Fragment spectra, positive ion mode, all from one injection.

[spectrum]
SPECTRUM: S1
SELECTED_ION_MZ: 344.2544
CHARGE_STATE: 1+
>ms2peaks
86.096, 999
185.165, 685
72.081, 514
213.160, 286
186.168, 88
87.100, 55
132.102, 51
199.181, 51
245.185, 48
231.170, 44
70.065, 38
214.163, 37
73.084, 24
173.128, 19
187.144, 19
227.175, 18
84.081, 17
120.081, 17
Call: [M+H]+ of C17H33N3O4; a weak lead is Val-Leu-Ile, CCC(C)C(NC(=O)C(CC(C)C)NC(=O)C(N)C(C)C)C(=O)O or something close to it. Class: Polypeptides. Eluted at 2.6 min.
Structure candidates for C17H33N3O4 [M+H]+, most likely first: Val-Ile-Ile, CCC(C)C(NC(=O)C(NC(=O)C(N)C(C)C)C(C)CC)C(=O)O 0.06; Val-Ile-Leu, CCC(C)C(NC(=O)C(N)C(C)C)C(=O)NC(CC(C)C)C(=O)O 0.04; Val-Leu-Ile, CCC(C)C(NC(=O)C(CC(C)C)NC(=O)C(N)C(C)C)C(=O)O 0.03; something else 0.87
Peak assignments: 72.081 = C4H10N+; 86.096 = C5H12N+; 132.102 = C6H14NO2+; 185.165 = C10H21N2O+ loss of C7H13NO3; 199.181 = C11H23N2O+ loss of C6H11NO3; 213.160 = C11H21N2O2+ loss of C6H13NO2; 231.170 = C11H23N2O3+ loss of C6H11NO; 245.185 = C12H25N2O3+ loss of C5H9NO

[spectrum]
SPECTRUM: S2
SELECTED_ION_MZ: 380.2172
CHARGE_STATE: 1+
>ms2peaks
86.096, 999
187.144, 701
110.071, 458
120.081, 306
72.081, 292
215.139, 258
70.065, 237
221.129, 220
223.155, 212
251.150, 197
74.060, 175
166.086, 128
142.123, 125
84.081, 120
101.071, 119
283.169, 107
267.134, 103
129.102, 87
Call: [M+H]+ of C19H29N3O5; a weak lead is Thr-Ile-Phe, CCC(C)C(NC(=O)C(N)C(C)O)C(=O)NC(Cc1ccccc1)C(=O)O or something close to it. Class: Polypeptides. Eluted at 2.5 min.
Structure candidates for C19H29N3O5 [M+H]+, most likely first: Ile-Thr-Phe, CCC(C)C(N)C(=O)NC(C(=O)NC(Cc1ccccc1)C(=O)O)C(C)O 0.30; Leu-Thr-Phe, CC(C)CC(N)C(=O)NC(C(=O)NC(Cc1ccccc1)C(=O)O)C(C)O 0.08; Thr-Ile-Phe, CCC(C)C(NC(=O)C(N)C(C)O)C(=O)NC(Cc1ccccc1)C(=O)O 0.03; something else 0.59
Peak assignments: 70.065 = C4H8N+; 72.081 = C4H10N+; 74.060 = C3H8NO+; 84.081 = C5H10N+; 86.096 = C5H12N+; 101.071 = C4H9N2O+; 110.071 = C5H8N3+; 120.081 = C8H10N+; 129.102 = C6H13N2O+; 142.123 = C8H16NO+; 166.086 = C9H12NO2+; 187.144 = C9H19N2O2+ loss of C10H11NO3; 215.139 = C10H19N2O3+ loss of C9H11NO2; 221.129 = C12H17N2O2+ loss of C7H13NO3; 223.155 = C10H23O5+ loss of C9H7N3; 267.134 = C13H19N2O4+ loss of C6H11NO

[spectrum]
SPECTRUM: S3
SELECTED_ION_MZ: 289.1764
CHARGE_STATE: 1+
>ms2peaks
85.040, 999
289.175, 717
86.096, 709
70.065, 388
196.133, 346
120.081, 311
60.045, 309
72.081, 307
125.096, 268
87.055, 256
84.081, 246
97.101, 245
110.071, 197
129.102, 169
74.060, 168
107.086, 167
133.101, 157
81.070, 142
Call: Losses from the precursor: C8H13NO5 to 86.096. Formula candidates: C13H25N2O5+ 0.88. Top candidate: [M+H]+ of C13H24N2O5. Under C13H25N2O5+: fragments: 196.133 C11H18NO2+, 133.101 C10H13+, 129.102 C6H13N2O+, 125.096 C8H13O+, 120.081 C8H10N+, 107.086 C8H11+, 97.101 C7H13+, 87.055 C3H7N2O+, 86.096 C5H12N+, 85.040 C3H5N2O+, 84.081 C5H10N+, 81.070 C6H9+, 74.060 C3H8NO+, 72.081 C4H10N+, 70.065 C4H8N+, 60.045 C2H6NO+. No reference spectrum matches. Eluted at 2.5 min.

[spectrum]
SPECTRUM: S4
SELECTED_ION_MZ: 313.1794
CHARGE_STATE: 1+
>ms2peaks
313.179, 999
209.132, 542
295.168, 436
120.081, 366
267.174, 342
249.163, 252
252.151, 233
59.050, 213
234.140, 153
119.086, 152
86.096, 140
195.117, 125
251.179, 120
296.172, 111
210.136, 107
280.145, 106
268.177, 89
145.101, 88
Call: Losses from the precursor: H2O to 295.168, CH2O2 to 267.174, CH2O2 + H2O to 249.163. Small ions: 145.101 C11H13+, 120.081 C8H10N+, 119.086 C9H11+, 86.096 C5H12N+, 59.050 C3H7O+. No formula scored well. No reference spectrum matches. Eluted at 2.5 min.

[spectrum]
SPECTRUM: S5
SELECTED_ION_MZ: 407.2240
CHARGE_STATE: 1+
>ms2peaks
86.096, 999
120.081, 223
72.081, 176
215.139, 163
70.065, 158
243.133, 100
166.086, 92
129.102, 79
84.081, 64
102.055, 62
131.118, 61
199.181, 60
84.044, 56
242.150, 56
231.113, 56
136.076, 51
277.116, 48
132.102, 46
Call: Small ions: 120.081 C8H10N+, 102.055 C4H8NO2+, 86.096 C5H12N+, 84.081 C5H10N+, 84.044 C4H6NO+, 72.081 C4H10N+, 70.065 C4H8N+. No formula scored well. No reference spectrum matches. Eluted at 2.5 min.

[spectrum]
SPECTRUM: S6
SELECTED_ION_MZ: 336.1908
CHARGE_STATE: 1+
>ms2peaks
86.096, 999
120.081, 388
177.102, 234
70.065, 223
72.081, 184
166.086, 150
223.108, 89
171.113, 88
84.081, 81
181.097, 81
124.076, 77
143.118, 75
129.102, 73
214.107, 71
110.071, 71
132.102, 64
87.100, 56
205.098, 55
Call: [M+H]+ of C17H25N3O4; a weak lead is Ile-Gly-Phe, CCC(C)C(N)C(=O)NCC(=O)NC(Cc1ccccc1)C(=O)O or something close to it. Eluted at 2.4 min.
Structure candidates for C17H25N3O4 [M+H]+, most likely first: Ile-Gly-Phe, CCC(C)C(N)C(=O)NCC(=O)NC(Cc1ccccc1)C(=O)O 0.57; Leu-Gly-Phe, CC(C)CC(N)C(=O)NCC(=O)NC(Cc1ccccc1)C(=O)O 0.15; something else 0.28
Peak assignments: 70.065 = C4H8N+; 72.081 = C4H10N+; 84.081 = C5H10N+; 86.096 = C5H12N+; 110.071 = C5H8N3+; 120.081 = C8H10N+; 124.076 = C7H10NO+; 129.102 = C6H13N2O+; 132.102 = C6H14NO2+; 143.118 = C7H15N2O+ loss of C10H11NO3; 166.086 = C9H12NO2+ loss of C8H14N2O2; 171.113 = C8H15N2O2+ loss of C9H11NO2; 177.102 = C10H13N2O+ loss of C7H13NO3; 181.097 = C9H13N2O2+ loss of C8H13NO2; 205.098 = C11H13N2O2+ loss of C6H13NO2; 214.107 = C10H16NO4+ loss of C7H10N2; 223.108 = C11H15N2O3+ loss of C6H11NO

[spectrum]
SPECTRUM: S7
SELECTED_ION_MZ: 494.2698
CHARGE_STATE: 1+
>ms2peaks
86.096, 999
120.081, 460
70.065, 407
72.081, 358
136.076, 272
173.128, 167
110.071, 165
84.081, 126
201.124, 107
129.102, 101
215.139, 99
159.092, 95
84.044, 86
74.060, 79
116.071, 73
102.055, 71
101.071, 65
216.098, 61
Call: Small ions: 120.081 C8H10N+, 116.071 C5H10NO2+, 102.055 C4H8NO2+, 101.071 C4H9N2O+, 86.096 C5H12N+, 84.081 C5H10N+, 84.044 C4H6NO+, 74.060 C3H8NO+, 72.081 C4H10N+, 70.065 C4H8N+. No formula scored well. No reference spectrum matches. Eluted at 2.5 min.

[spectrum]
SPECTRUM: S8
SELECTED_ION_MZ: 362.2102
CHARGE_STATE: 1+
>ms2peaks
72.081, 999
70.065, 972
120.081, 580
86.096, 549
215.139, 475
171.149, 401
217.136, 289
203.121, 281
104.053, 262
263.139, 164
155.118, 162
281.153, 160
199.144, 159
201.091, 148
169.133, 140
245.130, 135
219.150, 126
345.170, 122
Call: C19H28N3O4+; most likely C19H27N3O4 as [M+H]+. No structure assigned. Eluted at 2.4 min.
Structure candidates for C19H27N3O4 [M+H]+, most likely first: Pro-Phe-Val, CC(C)C(NC(=O)C(Cc1ccccc1)NC(=O)C1CCCN1)C(=O)O 0.09; Phe-Pro-Val, CC(C)C(NC(=O)C1CCCN1C(=O)C(N)Cc1ccccc1)C(=O)O 0.03; something else 0.88
Peak assignments: 70.065 = C4H8N+; 72.081 = C4H10N+; 86.096 = C5H12N+; 120.081 = C8H10N+; 155.118 = C8H15N2O+; 169.133 = C9H17N2O+ loss of C10H11NO3; 171.149 = C9H19N2O+ loss of C10H9NO3; 199.144 = C10H19N2O2+ loss of C9H9NO2; 201.091 = C13H13O2+ loss of C6H15N3O2; 215.139 = C10H19N2O3+ loss of C9H9NO; 219.150 = C13H19N2O+ loss of C6H9NO3; 245.130 = C14H17N2O2+ loss of C5H11NO2; 263.139 = C14H19N2O3+ loss of C5H9NO

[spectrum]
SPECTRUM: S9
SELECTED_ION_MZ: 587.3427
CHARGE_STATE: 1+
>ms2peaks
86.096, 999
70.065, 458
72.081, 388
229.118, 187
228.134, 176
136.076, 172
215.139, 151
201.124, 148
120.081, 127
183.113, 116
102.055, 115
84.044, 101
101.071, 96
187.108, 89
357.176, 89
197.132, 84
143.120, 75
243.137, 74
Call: Ion formula probably C26H47N6O9+. Eluted at 2.5 min.
Peak assignments: 70.065 = C4H8N+; 72.081 = C4H10N+; 84.044 = C4H6NO+; 86.096 = C5H12N+; 101.071 = C4H9N2O+; 102.055 = C4H8NO2+; 120.081 = C8H10N+; 136.076 = C8H10NO+; 183.113 = C9H15N2O2+; 187.108 = C8H15N2O3+; 197.132 = C15H17+; 201.124 = C9H17N2O3+; 215.139 = C10H19N2O3+; 228.134 = C10H18N3O3+; 357.176 = C15H25N4O6+

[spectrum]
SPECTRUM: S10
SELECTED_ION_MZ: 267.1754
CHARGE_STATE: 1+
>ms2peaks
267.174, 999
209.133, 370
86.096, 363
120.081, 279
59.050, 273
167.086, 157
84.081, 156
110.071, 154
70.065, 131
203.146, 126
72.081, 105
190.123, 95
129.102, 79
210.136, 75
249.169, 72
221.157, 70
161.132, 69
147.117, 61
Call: Small ions: 161.132 C12H17+, 147.117 C11H15+, 86.096 C5H12N+, 72.081 C4H10N+, 59.050 C3H7O+. No formula scored well. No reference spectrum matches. Eluted at 2.5 min.

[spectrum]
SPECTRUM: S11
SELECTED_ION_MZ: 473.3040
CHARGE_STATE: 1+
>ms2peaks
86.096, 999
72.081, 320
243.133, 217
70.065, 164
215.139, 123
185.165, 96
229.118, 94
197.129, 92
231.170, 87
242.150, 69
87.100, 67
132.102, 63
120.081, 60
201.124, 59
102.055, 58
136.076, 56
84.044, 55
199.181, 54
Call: Small ions: 120.081 C8H10N+, 102.055 C4H8NO2+, 86.096 C5H12N+, 84.044 C4H6NO+, 72.081 C4H10N+, 70.065 C4H8N+. Formula candidates: C24H45N2O5S+ 0.29. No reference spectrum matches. Eluted at 2.6 min.

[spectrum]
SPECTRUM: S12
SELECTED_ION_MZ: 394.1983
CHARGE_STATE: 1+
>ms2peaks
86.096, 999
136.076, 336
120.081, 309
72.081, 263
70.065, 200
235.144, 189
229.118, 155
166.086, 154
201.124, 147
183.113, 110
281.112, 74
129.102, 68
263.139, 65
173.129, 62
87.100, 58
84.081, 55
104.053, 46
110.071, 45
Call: C19H28N3O6+; most likely C19H27N3O6 as [M+H]+. No structure assigned. Eluted at 2.5 min.
Structure candidates for C19H27N3O6 [M+H]+, most likely first: Ile-Asp-Phe, CCC(C)C(N)C(=O)NC(CC(=O)O)C(=O)NC(Cc1ccccc1)C(=O)O 0.20; Leu-Asp-Phe, CC(C)CC(N)C(=O)NC(CC(=O)O)C(=O)NC(Cc1ccccc1)C(=O)O 0.11; something else 0.69
Peak assignments: 70.065 = C4H8N+; 72.081 = C4H10N+; 84.081 = C5H10N+; 86.096 = C5H12N+; 110.071 = C5H8N3+; 120.081 = C8H10N+; 129.102 = C6H13N2O+; 136.076 = C8H10NO+; 166.086 = C9H12NO2+; 173.129 = C8H17N2O2+; 183.113 = C9H15N2O2+; 201.124 = C9H17N2O3+ loss of C10H11NO3; 229.118 = C10H17N2O4+ loss of C9H11NO2; 235.144 = C13H19N2O2+ loss of C6H9NO4; 263.139 = C14H19N2O3+ loss of C5H9NO3; 281.112 = C13H17N2O5+ loss of C6H11NO

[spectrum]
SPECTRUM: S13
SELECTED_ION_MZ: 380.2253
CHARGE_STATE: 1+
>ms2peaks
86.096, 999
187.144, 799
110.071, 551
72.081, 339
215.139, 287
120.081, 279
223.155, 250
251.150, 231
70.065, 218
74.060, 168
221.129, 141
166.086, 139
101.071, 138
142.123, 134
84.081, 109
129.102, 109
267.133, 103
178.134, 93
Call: Small ions: 120.081 C8H10N+, 101.071 C4H9N2O+, 86.096 C5H12N+, 84.081 C5H10N+, 74.060 C3H8NO+, 72.081 C4H10N+, 70.065 C4H8N+. No formula scored well. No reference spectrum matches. Eluted at 2.6 min.

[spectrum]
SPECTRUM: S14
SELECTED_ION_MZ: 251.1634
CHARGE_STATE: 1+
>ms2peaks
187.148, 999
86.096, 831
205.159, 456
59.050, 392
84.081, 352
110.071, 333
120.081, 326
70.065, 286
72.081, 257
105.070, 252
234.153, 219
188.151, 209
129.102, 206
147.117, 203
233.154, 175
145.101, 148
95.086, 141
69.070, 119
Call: Losses from the precursor: H2O to 233.154, CH2O2 to 205.159, CH2O2 + H2O to 187.148. Small ions: 147.117 C11H15+, 145.101 C11H13+, 105.070 C8H9+, 95.086 C7H11+, 86.096 C5H12N+, 84.081 C5H10N+, 72.081 C4H10N+, 70.065 C4H8N+, 69.070 C5H9+, 59.050 C3H7O+. No formula scored well. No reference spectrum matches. Eluted at 2.5 min.

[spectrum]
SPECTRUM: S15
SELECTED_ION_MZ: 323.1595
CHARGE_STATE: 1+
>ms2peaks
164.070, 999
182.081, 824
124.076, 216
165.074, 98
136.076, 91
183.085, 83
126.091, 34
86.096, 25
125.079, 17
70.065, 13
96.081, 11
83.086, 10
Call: Ion formula probably C16H23N2O5+. Eluted at 2.4 min.
Peak assignments: 124.076 = C7H10NO+ loss of C9H13NO4; 136.076 = C8H10NO+ loss of C8H13NO4; 164.070 = C9H10NO2+ loss of C7H13NO3; 182.081 = C9H12NO3+ loss of C7H11NO2

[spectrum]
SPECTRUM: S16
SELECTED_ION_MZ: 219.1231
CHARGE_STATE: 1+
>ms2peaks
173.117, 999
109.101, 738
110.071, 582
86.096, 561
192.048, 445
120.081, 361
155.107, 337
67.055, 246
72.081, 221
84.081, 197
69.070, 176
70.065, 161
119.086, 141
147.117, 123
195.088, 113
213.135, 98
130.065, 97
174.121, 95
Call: Losses from the precursor: CH2O2 to 173.117, CH2O2 + H2O to 155.107. Small ions: 130.065 C9H8N+, 120.081 C8H10N+, 109.101 C8H13+, 86.096 C5H12N+, 84.081 C5H10N+, 72.081 C4H10N+, 70.065 C4H8N+, 69.070 C5H9+, 67.055 C5H7+. No formula scored well. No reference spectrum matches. Eluted at 2.6 min.

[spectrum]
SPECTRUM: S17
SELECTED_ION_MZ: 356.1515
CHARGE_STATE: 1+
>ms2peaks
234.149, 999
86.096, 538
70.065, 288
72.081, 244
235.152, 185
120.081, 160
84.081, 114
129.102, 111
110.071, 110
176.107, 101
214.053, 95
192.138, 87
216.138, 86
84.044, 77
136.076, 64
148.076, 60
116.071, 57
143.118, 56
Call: Small ions: 120.081 C8H10N+, 116.071 C5H10NO2+, 86.096 C5H12N+, 84.081 C5H10N+, 84.044 C4H6NO+, 72.081 C4H10N+, 70.065 C4H8N+. No formula scored well. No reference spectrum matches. Eluted at 2.4 min.

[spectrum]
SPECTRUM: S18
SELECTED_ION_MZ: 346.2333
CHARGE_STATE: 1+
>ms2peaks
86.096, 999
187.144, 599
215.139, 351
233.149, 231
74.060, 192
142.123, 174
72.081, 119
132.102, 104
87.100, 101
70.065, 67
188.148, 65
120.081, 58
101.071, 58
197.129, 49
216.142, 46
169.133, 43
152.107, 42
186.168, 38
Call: [M+H]+ of C16H31N3O5; a weak lead is Thr-Leu-Ile, CCC(C)C(NC(=O)C(CC(C)C)NC(=O)C(N)C(C)O)C(=O)O or something close to it. Class: Polypeptides. Eluted at 2.4 min.
Structure candidates for C16H31N3O5 [M+H]+, most likely first: Thr-Ile-Ile, CCC(C)C(NC(=O)C(NC(=O)C(N)C(C)O)C(C)CC)C(=O)O 0.13; Thr-Ile-Leu, CCC(C)C(NC(=O)C(N)C(C)O)C(=O)NC(CC(C)C)C(=O)O 0.07; Thr-Leu-Ile, CCC(C)C(NC(=O)C(CC(C)C)NC(=O)C(N)C(C)O)C(=O)O 0.05; something else 0.75
Peak assignments: 70.065 = C4H8N+; 72.081 = C4H10N+; 74.060 = C3H8NO+; 86.096 = C5H12N+; 101.071 = C4H9N2O+; 120.081 = C8H10N+; 132.102 = C6H14NO2+; 142.123 = C8H16NO+; 152.107 = C9H14NO+ loss of C7H18N2O4; 169.133 = C9H17N2O+ loss of C7H15NO4; 187.144 = C9H19N2O2+ loss of C7H13NO3; 197.129 = C10H17N2O2+ loss of C6H15NO3; 215.139 = C10H19N2O3+ loss of C6H13NO2; 233.149 = C10H21N2O4+ loss of C6H11NO

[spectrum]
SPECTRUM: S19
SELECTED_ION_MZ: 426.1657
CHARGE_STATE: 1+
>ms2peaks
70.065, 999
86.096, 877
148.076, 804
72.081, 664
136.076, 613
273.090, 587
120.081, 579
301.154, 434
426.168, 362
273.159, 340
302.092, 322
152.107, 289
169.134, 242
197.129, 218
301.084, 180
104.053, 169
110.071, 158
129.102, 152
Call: Small ions: 120.081 C8H10N+, 86.096 C5H12N+, 72.081 C4H10N+, 70.065 C4H8N+. Formula candidates: C22H24N3O6+ 0.29. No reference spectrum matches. Eluted at 2.5 min.

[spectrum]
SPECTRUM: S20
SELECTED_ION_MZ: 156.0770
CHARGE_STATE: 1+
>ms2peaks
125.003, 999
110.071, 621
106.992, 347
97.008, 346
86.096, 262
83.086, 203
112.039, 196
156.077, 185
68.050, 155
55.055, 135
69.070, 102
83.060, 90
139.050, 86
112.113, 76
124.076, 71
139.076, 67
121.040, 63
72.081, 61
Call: Ion formula C6H10N3O2+; adduct and structure open. Much of the strong signal is not assigned to this ion. Eluted at 2.4 min.

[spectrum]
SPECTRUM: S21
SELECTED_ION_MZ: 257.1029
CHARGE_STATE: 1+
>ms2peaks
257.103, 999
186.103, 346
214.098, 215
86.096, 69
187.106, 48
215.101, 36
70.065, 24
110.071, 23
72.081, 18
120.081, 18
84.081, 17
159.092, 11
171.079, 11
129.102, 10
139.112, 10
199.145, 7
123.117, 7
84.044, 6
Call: Likely Lumiflavin, Cc1cc2nc3c(O)nc(=O)nc-3n(C)c2cc1C (C13H12N4O2, [M+H]+). Class: Pteridines and derivatives. Eluted at 2.5 min.
Structure candidates for C13H12N4O2 [M+H]+, most likely first: Lumiflavin, Cc1cc2nc3c(O)nc(=O)nc-3n(C)c2cc1C 0.80; something else 0.20
Peak assignments: 70.065 = C4H8N+ loss of C9H5N3O2; 110.071 = C5H8N3+ loss of C8H5NO2; 120.081 = C8H10N+ loss of C5H3N3O2; 186.103 = C11H12N3+ loss of C2HNO2; 214.098 = C12H12N3O+ loss of HNCO; 257.103 = precursor

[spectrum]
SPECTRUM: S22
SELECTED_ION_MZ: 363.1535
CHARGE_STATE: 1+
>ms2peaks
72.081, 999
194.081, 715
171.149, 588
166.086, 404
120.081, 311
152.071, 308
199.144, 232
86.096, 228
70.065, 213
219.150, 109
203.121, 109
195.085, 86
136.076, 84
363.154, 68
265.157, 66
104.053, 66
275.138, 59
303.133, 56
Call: Ion formula probably C18H23N2O6+. Eluted at 2.5 min.
Peak assignments: 70.065 = C4H8N+; 72.081 = C4H10N+; 86.096 = C5H12N+; 120.081 = C8H10N+; 136.076 = C8H10NO+; 152.071 = C8H10NO2+; 166.086 = C9H12NO2+ loss of C9H11NO4; 194.081 = C10H12NO3+ loss of C8H11NO3; 199.144 = C10H19N2O2+ loss of C8H4O4; 219.150 = C13H19N2O+ loss of C5H4O5; 265.157 = C14H21N2O3+ loss of C4H2O3; 275.138 = C15H19N2O3+ loss of C3H4O3; 303.133 = C16H19N2O4+ loss of C2H4O2; 363.154 = precursor

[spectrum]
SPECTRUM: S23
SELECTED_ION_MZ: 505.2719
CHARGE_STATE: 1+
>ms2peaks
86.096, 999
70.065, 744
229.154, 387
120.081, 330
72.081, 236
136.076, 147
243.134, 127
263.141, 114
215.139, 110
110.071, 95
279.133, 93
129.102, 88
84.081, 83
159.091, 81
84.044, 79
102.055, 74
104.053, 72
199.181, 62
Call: Small ions: 159.091 C10H11N2+, 120.081 C8H10N+, 102.055 C4H8NO2+, 86.096 C5H12N+, 84.081 C5H10N+, 84.044 C4H6NO+, 72.081 C4H10N+, 70.065 C4H8N+. Formula candidates: C27H41N2O5S+ 0.15. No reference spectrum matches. Eluted at 2.6 min.

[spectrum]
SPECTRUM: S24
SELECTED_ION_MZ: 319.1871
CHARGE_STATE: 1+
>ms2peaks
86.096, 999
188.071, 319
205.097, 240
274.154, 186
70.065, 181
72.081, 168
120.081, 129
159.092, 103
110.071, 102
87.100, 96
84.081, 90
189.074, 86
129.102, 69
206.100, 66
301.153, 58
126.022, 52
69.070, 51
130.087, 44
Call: Small ions: 159.092 C10H11N2+, 120.081 C8H10N+, 86.096 C5H12N+, 84.081 C5H10N+, 72.081 C4H10N+, 70.065 C4H8N+, 69.070 C5H9+. Formula candidates: C15H23N6O2+ 0.08. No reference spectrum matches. Eluted at 2.5 min.

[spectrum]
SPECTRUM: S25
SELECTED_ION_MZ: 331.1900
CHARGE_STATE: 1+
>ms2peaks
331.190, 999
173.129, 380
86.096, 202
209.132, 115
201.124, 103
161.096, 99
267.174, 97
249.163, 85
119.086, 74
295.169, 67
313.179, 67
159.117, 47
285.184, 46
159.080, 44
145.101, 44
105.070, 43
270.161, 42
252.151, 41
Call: Losses from the precursor: H2O to 313.179, 2 H2O to 295.169, CH2O2 to 285.184, CH2O2 + H2O to 267.174. Small ions: 159.117 C12H15+, 145.101 C11H13+, 119.086 C9H11+, 105.070 C8H9+, 86.096 C5H12N+. No formula scored well. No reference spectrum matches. Eluted at 2.5 min.

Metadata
Source: Mus musculus
MS platform: Q-Exactive
Study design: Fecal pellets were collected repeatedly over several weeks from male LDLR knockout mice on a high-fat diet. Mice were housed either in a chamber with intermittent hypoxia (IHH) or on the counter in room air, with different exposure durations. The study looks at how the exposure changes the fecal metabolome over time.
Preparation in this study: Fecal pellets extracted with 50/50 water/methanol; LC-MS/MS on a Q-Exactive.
Cage: 3
Medium: high-fat diet
Dose: 8 weeks
Time: collection 4
Latitude and longitude as deposited: 32.84 N, 117.26 W
Setting: On counter
Genotype: LDLR knockout
Material: feces
Extract: 50/50 water/methanol
Treatment: room air control
Data set: Mouse Fecal Metabolites
